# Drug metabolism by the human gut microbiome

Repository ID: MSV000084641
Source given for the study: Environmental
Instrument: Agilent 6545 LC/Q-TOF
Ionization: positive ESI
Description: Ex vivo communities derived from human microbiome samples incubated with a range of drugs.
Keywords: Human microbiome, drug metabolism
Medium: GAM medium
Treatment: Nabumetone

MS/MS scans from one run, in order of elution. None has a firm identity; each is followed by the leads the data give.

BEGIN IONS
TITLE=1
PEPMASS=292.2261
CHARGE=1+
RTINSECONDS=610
106.065 11 C7H8N+
107.073 59
120.080 100 C8H10N+
121.088 21
133.088 7
134.096 19 C9H12N+
148.112 6 C10H14N+
163.135 24
164.142 6 C11H18N+
176.143 43 C12H18N+
190.159 19 C13H20N+
204.174 8 C14H22N+
246.220 14 C17H28N+
274.215 22 C18H28NO+
END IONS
Ion C18H30NO2+, likely [M+H]+ of C18H29NO2; structure open. A better scan would help confirm this. Estimated probability 0.73.

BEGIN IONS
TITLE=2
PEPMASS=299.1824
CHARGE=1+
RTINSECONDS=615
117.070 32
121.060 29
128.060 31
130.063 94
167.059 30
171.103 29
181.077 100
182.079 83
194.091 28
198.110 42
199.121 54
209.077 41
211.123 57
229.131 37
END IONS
Small ions: 117.070 C9H9+. Formula: undetermined. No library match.

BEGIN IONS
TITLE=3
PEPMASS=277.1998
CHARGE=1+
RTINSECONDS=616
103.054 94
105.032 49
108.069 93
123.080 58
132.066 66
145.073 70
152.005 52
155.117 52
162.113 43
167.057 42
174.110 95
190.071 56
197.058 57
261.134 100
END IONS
Formula: undetermined. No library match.

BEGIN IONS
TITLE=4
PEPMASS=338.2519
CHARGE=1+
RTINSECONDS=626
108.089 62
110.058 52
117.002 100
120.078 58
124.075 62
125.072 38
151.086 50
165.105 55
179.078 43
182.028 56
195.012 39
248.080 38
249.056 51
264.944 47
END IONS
Small ions: 125.072 C6H9N2O+. Formula: undetermined. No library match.

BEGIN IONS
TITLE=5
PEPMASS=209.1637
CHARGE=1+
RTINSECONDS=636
106.065 26 C7H8N+
107.062 14
108.068 29
109.074 35
110.072 14
110.084 13
121.075 100 C7H9N2+
122.082 86
123.089 31
133.077 39
134.084 50
135.091 66 C8H11N2+
153.100 25
161.091 15
END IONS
Best ion formula, uncertain: C12H21N2O+. Estimated probability 0.59.

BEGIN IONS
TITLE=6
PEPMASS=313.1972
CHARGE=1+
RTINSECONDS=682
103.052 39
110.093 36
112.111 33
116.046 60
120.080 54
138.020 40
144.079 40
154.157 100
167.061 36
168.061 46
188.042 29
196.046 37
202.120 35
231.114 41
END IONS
Small ions: 120.080 C8H10N+, 112.111 C7H14N+. Formula: undetermined. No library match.

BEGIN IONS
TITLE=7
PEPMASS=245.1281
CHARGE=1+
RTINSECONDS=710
103.053 64 C8H7+
116.046 5
116.995 4
120.081 100 C8H10N+
124.035 6
126.040 10
127.053 5 C10H7+
153.063 15
154.073 17
159.090 7 C10H11N2+
170.095 5 C12H12N+
172.026 5
187.031 4
217.095 5 C12H13N2O2+
END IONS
Tentatively cyclo(L-Phe-D-Pro), O=C1NC(Cc2ccccc2)C(=O)N2CCCC12 or a related isomer (C14H16N2O2, [M+H]+). Likely class: Carboxylic acids and derivatives. Estimated probability 0.55.
Possible structures for C14H16N2O2 [M+H]+ (probability): cyclo(L-Phe-D-Pro), O=C1NC(Cc2ccccc2)C(=O)N2CCCC12: 43%; not listed: 57%

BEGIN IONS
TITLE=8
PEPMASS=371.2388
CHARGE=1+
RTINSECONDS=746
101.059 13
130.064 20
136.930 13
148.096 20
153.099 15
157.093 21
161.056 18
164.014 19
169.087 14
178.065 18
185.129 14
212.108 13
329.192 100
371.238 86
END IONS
Mass differences fit C3H6 to 329.192. Small ions: 148.096 C6H14NO3+. Formula: undetermined. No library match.

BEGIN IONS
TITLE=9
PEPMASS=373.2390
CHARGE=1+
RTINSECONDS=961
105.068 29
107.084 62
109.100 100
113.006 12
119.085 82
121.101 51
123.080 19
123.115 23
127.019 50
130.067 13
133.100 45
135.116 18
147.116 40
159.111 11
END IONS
Small ions: 147.116 C11H15+, 135.116 C10H15+, 121.101 C9H13+. Formula: undetermined. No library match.

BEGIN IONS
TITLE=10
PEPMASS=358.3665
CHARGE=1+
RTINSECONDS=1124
102.090 83 C5H12NO+
104.068 10
106.086 100 C4H12NO2+
107.088 10
147.104 9
161.118 7
171.092 9
175.095 7
257.181 5
313.212 10
314.336 7
322.343 5 C22H44N+
340.355 48 C22H46NO+
358.364 43 precursor
END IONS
Best ion formula, uncertain: C22H48NO2+. Estimated probability 0.59.

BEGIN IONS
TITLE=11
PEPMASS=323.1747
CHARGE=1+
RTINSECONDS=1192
179.072 19
180.056 5
195.091 8 C13H11N2+
196.075 6 C13H10NO+
207.067 15
208.077 5
223.061 6
223.086 28 C14H11N2O+
224.070 14 C14H10NO2+
225.078 19
235.062 22
235.086 79 C15H11N2O+
251.081 100 C15H11N2O2+
252.087 32
END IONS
Tentatively 1-(methylamino)-4-(pentylamino)anthracene-9,10-dione, CCCCCNc1ccc(NC)c2c1C(=O)c1ccccc1C2=O or a related isomer (C20H22N2O2, [M+H]+). Estimated probability 0.51.
Possible structures for C20H22N2O2 [M+H]+ (probability): 1-(methylamino)-4-(pentylamino)anthracene-9,10-dione, CCCCCNc1ccc(NC)c2c1C(=O)c1ccccc1C2=O: 29%; not listed: 71%

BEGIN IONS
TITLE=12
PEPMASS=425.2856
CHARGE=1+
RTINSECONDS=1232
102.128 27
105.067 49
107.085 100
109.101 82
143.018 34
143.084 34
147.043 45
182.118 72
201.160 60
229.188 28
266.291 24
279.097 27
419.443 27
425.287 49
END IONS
Small ions: 109.101 C8H13+, 107.085 C8H11+, 102.128 C6H16N+. Formula: undetermined. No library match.

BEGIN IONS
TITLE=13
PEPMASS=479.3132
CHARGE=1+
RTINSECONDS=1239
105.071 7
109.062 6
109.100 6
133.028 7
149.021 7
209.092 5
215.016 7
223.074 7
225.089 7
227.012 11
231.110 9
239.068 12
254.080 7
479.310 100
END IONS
Small ions: 105.071 C8H9+. Formula: undetermined. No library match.

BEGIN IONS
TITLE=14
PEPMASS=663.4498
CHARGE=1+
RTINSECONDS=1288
132.083 4
214.061 3
383.140 13 C22H24O4P+
439.200 46 C26H32O4P+
495.264 100 C30H40O4P+
551.325 16 C34H48O4P+
END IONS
Likely Tris(2,4-di-tert-butylphenyl)phosphate, CC(C)(C)c1ccc(OP(=O)(Oc2ccc(C(C)(C)C)cc2C(C)(C)C)Oc2ccc(C(C)(C)C)cc2C(C)(C)C)c(C(C)(C)C)c1 or a close isomer (C42H63O4P, [M+H]+). Likely class: Organic phosphoric acids and derivatives. Estimated probability 0.82.
Possible structures for C42H63O4P [M+H]+ (probability): Tris(2,4-di-tert-butylphenyl)phosphate, CC(C)(C)c1ccc(OP(=O)(Oc2ccc(C(C)(C)C)cc2C(C)(C)C)Oc2ccc(C(C)(C)C)cc2C(C)(C)C)c(C(C)(C)C)c1: 42%; tris(3,5-ditert-butylphenyl) phosphate, CC(C)(C)c1cc(OP(=O)(Oc2cc(C(C)(C)C)cc(C(C)(C)C)c2)Oc2cc(C(C)(C)C)cc(C(C)(C)C)c2)cc(C(C)(C)C)c1: 3%; not listed: 55%

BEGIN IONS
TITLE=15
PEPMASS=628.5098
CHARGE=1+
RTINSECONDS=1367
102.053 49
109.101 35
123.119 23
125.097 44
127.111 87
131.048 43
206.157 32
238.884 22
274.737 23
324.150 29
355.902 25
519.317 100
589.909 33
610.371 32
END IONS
Small ions: 125.097 C8H13O+, 109.101 C8H13+. Formula: undetermined. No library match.

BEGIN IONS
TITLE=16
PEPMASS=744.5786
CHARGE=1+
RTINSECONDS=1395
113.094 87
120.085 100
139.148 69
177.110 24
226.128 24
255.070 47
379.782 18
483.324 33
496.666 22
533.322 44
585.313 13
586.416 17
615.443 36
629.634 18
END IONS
Best ion formula, uncertain: C38H82NO12+. A better scan would help confirm this.

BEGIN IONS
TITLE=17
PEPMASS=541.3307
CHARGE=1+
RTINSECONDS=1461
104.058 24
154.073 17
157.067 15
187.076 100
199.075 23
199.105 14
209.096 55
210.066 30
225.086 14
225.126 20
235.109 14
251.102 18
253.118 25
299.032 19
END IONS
Candidate ion formulas, none certain: C28H49N2O6S+, score 0.17. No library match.
